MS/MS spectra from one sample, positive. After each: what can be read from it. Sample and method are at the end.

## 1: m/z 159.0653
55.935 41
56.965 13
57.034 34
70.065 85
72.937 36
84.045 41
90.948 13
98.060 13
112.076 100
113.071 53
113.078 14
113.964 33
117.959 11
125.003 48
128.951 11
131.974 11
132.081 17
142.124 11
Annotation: Small ions: 113.071 C5H9N2O+, 98.060 C5H8NO+, 84.045 C4H6NO+, 57.034 C3H5O+. Possible markers: 84.045 (glutamate or glutamine fragment). It comes off at 32 s.

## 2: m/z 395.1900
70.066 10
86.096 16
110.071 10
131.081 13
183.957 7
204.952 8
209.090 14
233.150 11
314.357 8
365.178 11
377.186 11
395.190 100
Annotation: Tentative composition C16H28N4NaO6+. It comes off at 33 s.
Peaks: 70.066 C4H8N+; 86.096 C5H12N+; 110.071 C5H8N3+; 131.081 C5H11N2O2+; 209.090 C8H14N2NaO3+; 233.150 C10H21N2O4+; 365.178 C15H26N4NaO5+ loss of CH2O; 395.190 precursor

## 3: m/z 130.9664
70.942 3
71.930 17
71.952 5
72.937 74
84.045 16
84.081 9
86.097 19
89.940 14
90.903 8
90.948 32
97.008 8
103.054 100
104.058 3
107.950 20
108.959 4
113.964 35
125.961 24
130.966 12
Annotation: Likely iron adduct ion: FeC2H5NO2+. It comes off at 33 s.

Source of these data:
Species: Rattus
Acquired on: Q Exactive
Preparation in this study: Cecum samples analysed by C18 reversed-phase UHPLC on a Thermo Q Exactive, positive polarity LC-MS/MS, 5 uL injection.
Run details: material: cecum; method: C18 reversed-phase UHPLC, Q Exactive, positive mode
Dataset: SEED - Rat Cecum
